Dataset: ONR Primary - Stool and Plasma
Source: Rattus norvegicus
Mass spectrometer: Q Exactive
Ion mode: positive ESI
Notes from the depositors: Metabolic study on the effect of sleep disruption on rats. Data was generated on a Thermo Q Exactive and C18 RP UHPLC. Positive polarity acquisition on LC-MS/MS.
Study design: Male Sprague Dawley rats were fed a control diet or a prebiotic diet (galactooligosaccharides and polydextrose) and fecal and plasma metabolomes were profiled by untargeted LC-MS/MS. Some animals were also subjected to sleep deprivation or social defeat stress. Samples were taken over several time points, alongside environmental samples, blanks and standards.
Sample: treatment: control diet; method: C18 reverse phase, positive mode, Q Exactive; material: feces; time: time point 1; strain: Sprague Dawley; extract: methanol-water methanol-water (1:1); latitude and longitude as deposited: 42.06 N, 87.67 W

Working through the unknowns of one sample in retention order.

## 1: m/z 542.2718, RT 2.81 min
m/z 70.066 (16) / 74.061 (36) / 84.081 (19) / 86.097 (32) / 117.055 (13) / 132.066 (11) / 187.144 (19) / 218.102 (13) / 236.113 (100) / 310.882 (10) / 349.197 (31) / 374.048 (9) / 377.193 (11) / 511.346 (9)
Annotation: Likely formula C25H39N3O10 ([M+H]+, ion C25H40N3O10+). Class: Carboxylic acids and derivatives.
Chance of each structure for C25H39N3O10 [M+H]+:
CC(C)CC(NC(=O)C(NCC(=O)C(O)C(O)C(O)CO)C(C)O)C(=O)NC(Cc1ccccc1)C(=O)O (in silico), p=7%
CCC(C)C(NC(=O)C(NCC(=O)C(O)C(O)C(O)CO)C(C)O)C(=O)NC(Cc1ccccc1)C(=O)O (in silico), p=5%
not listed, p=88%
Fragment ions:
70.066 C4H8N+
74.061 C3H8NO+
84.081 C5H10N+
86.097 C5H12N+
117.055 C5H9O3+
132.066 C5H10NO3+
187.144 C9H19N2O2+
236.113 C9H18NO6+
349.197 C15H29N2O7+
377.193 C16H29N2O8+

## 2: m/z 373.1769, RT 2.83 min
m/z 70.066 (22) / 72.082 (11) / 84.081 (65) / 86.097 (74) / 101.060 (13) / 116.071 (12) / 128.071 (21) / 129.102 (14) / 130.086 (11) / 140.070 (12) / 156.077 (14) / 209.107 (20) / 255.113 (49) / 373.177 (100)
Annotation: Small ions: 156.077 C6H10N3O2+, 129.102 C6H13N2O+, 128.071 C6H10NO2+, 116.071 C5H10NO2+, 101.060 C5H9O2+, 86.097 C5H12N+, 84.081 C5H10N+, 70.066 C4H8N+. Formula: undetermined. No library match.

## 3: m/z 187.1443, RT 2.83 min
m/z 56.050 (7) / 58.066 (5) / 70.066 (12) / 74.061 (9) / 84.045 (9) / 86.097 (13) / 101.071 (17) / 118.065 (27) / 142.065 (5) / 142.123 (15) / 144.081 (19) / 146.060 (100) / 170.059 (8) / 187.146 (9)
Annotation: Best ion formula, uncertain: C9H19N2O2+. Much of the strong signal is not assigned to this ion.

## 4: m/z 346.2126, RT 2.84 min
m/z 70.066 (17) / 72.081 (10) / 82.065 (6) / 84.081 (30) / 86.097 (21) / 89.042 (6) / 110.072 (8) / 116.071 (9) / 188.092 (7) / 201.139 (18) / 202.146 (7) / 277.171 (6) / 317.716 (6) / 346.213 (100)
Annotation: Best ion formula, uncertain: C19H28N3O3+. Another ion of the same compound would help confirm this.
Fragment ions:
70.066 C4H8N+
72.081 C4H10N+
82.065 C5H8N+
84.081 C5H10N+
86.097 C5H12N+
110.072 C5H8N3+
116.071 C5H10NO2+
201.139 C13H17N2+
346.213 precursor

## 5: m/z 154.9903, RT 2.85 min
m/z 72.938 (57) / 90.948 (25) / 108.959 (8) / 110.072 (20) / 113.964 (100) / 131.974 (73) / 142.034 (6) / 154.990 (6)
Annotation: Reads as inorganic or metal-containing ion.

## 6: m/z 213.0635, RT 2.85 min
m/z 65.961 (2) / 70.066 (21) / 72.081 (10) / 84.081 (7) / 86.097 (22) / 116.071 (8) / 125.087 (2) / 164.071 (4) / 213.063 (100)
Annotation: Best ion formula, uncertain: C10H10N2NaO2+. Another ion of the same compound would help confirm this.

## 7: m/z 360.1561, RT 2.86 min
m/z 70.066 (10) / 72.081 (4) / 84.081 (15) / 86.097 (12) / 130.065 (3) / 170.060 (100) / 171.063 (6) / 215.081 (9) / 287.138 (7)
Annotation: Small ions: 86.097 C5H12N+, 84.081 C5H10N+, 70.066 C4H8N+. Formula: undetermined. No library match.

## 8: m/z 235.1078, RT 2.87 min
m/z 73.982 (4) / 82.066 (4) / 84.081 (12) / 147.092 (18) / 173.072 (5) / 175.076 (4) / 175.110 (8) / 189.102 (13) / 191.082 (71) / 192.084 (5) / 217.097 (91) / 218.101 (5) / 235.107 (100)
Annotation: Tentatively 4-(2-hydroxyethyl)-6,7-dimethyl-1H-quinoxaline-2,3-dione, Cc1cc2[nH]c(=O)c(=O)n(CCO)c2cc1C (C12H14N2O3, [M+H]+).
Chance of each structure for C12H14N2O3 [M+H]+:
4-(2-hydroxyethyl)-6,7-dimethyl-1H-quinoxaline-2,3-dione, Cc1cc2[nH]c(=O)c(=O)n(CCO)c2cc1C, p=55%
not listed, p=45%
Fragment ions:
82.066 C5H8N+
84.081 C5H10N+
147.092 C9H11N2+ loss of C3H4O3
173.072 C10H9N2O+ loss of C2H6O2
175.076 C11H11O2+ loss of CH4N2O
189.102 C11H13N2O+ loss of CH2O2
191.082 C10H11N2O2+ loss of C2H4O
217.097 C12H13N2O2+ loss of H2O
235.107 precursor

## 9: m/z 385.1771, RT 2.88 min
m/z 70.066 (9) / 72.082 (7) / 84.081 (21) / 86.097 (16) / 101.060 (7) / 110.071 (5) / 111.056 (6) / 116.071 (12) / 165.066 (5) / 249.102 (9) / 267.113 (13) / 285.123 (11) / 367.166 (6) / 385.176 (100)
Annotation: Small ions: 116.071 C5H10NO2+, 111.056 C5H7N2O+, 110.071 C5H8N3+, 101.060 C5H9O2+, 86.097 C5H12N+, 84.081 C5H10N+, 72.082 C4H10N+, 70.066 C4H8N+. Formula: undetermined. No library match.

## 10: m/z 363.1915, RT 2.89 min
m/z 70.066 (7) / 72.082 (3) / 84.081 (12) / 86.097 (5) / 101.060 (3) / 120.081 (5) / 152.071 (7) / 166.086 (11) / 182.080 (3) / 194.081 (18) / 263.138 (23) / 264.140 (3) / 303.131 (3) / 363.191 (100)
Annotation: Small ions: 152.071 C8H10NO2+, 120.081 C8H10N+, 101.060 C5H9O2+, 86.097 C5H12N+, 84.081 C5H10N+, 72.082 C4H10N+, 70.066 C4H8N+. Formula: undetermined. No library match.

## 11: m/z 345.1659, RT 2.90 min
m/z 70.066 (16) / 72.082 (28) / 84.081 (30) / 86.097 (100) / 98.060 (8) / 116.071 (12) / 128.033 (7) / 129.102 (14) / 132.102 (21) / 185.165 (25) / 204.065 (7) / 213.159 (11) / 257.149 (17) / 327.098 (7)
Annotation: Small ions: 132.102 C6H14NO2+, 116.071 C5H10NO2+, 98.060 C5H8NO+, 86.097 C5H12N+, 84.081 C5H10N+, 72.082 C4H10N+, 70.066 C4H8N+. Tentative formulas, best first: C15H25N2O7+ (75% of fragment height). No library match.

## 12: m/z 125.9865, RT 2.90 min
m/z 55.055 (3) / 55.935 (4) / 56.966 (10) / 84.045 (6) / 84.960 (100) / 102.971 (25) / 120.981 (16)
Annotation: Reads as calcium adduct ion (CaC3H4NO2+).

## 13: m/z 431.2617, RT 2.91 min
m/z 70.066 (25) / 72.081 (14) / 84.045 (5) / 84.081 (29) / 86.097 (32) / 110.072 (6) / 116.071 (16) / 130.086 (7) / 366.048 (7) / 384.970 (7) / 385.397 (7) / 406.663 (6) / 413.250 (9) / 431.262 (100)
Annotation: Small ions: 130.086 C6H12NO2+, 116.071 C5H10NO2+, 86.097 C5H12N+, 84.081 C5H10N+, 84.045 C4H6NO+, 72.081 C4H10N+, 70.066 C4H8N+. Formula: undetermined. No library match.

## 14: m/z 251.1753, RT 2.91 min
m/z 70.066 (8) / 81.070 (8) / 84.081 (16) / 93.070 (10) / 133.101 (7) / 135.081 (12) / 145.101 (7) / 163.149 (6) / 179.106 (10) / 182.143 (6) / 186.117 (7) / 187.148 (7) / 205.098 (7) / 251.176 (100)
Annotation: Best ion formula, uncertain: C14H23N2O2+.
Fragment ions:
70.066 C4H8N+
81.070 C6H9+
84.081 C5H10N+
93.070 C7H9+
133.101 C10H13+
135.081 C9H11O+
145.101 C11H13+
251.176 precursor

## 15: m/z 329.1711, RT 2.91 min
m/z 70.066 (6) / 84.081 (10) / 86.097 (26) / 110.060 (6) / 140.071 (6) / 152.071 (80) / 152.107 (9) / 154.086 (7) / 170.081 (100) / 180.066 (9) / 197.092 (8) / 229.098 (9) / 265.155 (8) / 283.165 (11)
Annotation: Likely formula C15H24N2O6 ([M+H]+, ion C15H25N2O6+). Class: Carboxylic acids and derivatives.
Fragment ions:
70.066 C4H8N+
84.081 C5H10N+
86.097 C5H12N+
110.060 C6H8NO+
140.071 C7H10NO2+
152.071 C8H10NO2+
152.107 C9H14NO+
154.086 C8H12NO2+
170.081 C8H12NO3+
180.066 C9H10NO3+
197.092 C9H13N2O3+
229.098 C13H13N2O2+
265.155 C14H21N2O3+ loss of CH2O2 + H2O
283.165 C14H23N2O4+ loss of CH2O2

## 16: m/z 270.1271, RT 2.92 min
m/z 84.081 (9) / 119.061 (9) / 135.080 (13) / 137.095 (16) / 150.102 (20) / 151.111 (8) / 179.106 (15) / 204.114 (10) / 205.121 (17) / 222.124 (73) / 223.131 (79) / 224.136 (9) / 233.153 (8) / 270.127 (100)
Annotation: Neutral losses: CH4S to 222.124. Tentative formulas, best first: C12H20N3O2S+ (85% of fragment height). Top candidate: [M+H]+ of C12H19N3O2S. If C12H20N3O2S+: fragments: 222.124 C11H16N3O2+, 204.114 C11H14N3O+, 179.106 C11H15O2+, 150.102 C8H12N3+, 135.080 C9H11O+, 119.061 C7H7N2+, 84.081 C5H10N+. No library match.

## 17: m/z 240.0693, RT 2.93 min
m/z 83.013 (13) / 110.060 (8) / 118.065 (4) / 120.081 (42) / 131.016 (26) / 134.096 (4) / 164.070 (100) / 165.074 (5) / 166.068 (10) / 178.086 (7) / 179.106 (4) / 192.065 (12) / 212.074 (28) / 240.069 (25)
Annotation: Best ion formula, uncertain: C11H14NO3S+.
Chance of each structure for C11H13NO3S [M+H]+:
CSCCC1C(=O)OCc2ccc(C=O)n21, p=10%
not listed, p=90%
Fragment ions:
83.013 C4H3O2+
110.060 C6H8NO+
118.065 C8H8N+
120.081 C8H10N+
131.016 C5H7O2S+
134.096 C9H12N+
164.070 C9H10NO2+ loss of C2H4OS
166.068 C9H12NS+ loss of C2H2O3
178.086 C10H12NO2+ loss of CH2OS
192.065 C10H10NO3+ loss of CH4S
212.074 C10H14NO2S+ loss of CO
240.069 precursor

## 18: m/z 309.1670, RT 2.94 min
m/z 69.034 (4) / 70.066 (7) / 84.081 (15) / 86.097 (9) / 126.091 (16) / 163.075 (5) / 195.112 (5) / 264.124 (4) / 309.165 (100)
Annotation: Small ions: 86.097 C5H12N+, 84.081 C5H10N+, 70.066 C4H8N+. Formula: undetermined. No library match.

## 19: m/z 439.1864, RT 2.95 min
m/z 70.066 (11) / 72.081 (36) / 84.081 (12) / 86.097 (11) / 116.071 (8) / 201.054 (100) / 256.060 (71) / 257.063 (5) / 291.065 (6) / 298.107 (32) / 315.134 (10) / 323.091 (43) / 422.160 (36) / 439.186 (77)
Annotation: Likely formula C24H26N2O6 ([M+H]+, ion C24H27N2O6+).
Fragment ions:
70.066 C4H8N+
72.081 C4H10N+
84.081 C5H10N+
86.097 C5H12N+
116.071 C5H10NO2+
201.054 C12H9O3+
256.060 C14H10NO4+
291.065 C18H11O4+
315.134 C17H19N2O4+
323.091 C19H15O5+
422.160 C24H24NO6+ loss of NH3
439.186 precursor

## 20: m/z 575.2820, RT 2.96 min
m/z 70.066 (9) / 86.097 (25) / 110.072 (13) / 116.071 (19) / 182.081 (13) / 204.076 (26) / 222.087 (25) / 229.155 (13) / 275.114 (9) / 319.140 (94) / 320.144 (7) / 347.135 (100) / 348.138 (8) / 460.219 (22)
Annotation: Small ions: 116.071 C5H10NO2+, 110.072 C5H8N3+, 86.097 C5H12N+, 70.066 C4H8N+. Tentative formulas, best first: C27H39N6O8+ (95% of fragment height). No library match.

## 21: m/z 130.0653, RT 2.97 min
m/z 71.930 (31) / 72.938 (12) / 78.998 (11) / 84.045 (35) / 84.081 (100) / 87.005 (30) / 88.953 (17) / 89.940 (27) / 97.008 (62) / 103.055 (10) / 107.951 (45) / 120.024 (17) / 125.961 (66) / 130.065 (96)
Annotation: Best ion formula, uncertain: C9H8N+. Much of the strong signal is not assigned to this ion.

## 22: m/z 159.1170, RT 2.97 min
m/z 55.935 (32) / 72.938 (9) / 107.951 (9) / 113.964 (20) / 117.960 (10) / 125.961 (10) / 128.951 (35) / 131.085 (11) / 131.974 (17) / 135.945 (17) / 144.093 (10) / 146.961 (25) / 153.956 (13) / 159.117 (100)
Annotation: Neutral losses: C2H4 to 131.085. Small ions: 131.085 C10H11+. Formula: undetermined. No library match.

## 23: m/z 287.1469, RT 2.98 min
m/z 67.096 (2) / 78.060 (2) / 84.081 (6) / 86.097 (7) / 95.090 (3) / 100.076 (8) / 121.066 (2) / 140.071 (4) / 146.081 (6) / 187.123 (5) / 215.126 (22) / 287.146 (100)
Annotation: Small ions: 140.071 C7H10NO2+, 100.076 C5H10NO+, 86.097 C5H12N+, 84.081 C5H10N+. Formula: undetermined. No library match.

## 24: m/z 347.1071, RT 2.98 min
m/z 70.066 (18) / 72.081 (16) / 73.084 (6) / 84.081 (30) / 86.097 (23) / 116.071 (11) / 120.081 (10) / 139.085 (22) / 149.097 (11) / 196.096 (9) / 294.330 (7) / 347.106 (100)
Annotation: Small ions: 149.097 C10H13O+, 120.081 C8H10N+, 116.071 C5H10NO2+, 86.097 C5H12N+, 84.081 C5H10N+, 72.081 C4H10N+, 70.066 C4H8N+. Formula: undetermined. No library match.

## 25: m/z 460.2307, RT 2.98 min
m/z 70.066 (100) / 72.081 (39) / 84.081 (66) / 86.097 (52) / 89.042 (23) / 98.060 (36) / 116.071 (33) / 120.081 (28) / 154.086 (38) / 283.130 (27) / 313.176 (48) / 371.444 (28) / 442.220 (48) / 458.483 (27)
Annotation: Small ions: 154.086 C8H12NO2+, 120.081 C8H10N+, 116.071 C5H10NO2+, 98.060 C5H8NO+, 86.097 C5H12N+, 84.081 C5H10N+, 72.081 C4H10N+, 70.066 C4H8N+. Formula: undetermined. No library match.

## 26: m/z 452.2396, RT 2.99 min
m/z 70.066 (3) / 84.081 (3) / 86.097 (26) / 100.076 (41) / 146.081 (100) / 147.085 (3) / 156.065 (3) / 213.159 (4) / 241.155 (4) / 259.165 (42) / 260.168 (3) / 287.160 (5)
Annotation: Likely formula C22H33N3O7 ([M+H]+, ion C22H34N3O7+). Class: Carboxylic acids and derivatives.
Fragment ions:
86.097 C5H12N+
100.076 C5H10NO+
146.081 C6H12NO3+
213.159 C11H21N2O2+
259.165 C12H23N2O4+
287.160 C13H23N2O5+

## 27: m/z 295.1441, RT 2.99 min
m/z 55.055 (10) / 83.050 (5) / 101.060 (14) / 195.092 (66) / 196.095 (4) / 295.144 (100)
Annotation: Tentatively 5-(2-phenylbenzimidazol-1-yl)pentanoic acid, O=C(O)CCCCn1c(-c2ccccc2)nc2ccccc21 (C18H18N2O2, [M+H]+).
Chance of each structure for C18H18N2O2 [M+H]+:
5-(2-phenylbenzimidazol-1-yl)pentanoic acid, O=C(O)CCCCn1c(-c2ccccc2)nc2ccccc21, p=62%
5-(acridin-9-ylamino)pentanoic acid, O=C(O)CCCCNc1c2ccccc2nc2ccccc12, p=3%
not listed, p=35%
Fragment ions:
55.055 C4H7+
83.050 C5H7O+
101.060 C5H9O2+
195.092 C13H11N2+
295.144 precursor

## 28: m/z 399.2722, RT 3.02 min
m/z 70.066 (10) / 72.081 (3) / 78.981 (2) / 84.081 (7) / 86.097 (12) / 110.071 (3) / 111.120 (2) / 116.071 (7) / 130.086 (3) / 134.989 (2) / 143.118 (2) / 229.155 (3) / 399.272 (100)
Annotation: Small ions: 116.071 C5H10NO2+, 110.071 C5H8N3+, 86.097 C5H12N+, 84.081 C5H10N+, 72.081 C4H10N+, 70.066 C4H8N+. Formula: undetermined. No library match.

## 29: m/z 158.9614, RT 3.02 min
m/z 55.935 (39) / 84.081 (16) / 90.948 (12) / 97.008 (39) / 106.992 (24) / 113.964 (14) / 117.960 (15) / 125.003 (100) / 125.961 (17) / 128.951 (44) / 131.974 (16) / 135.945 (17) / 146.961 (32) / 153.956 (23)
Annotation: Reads as inorganic or metal-containing ion.
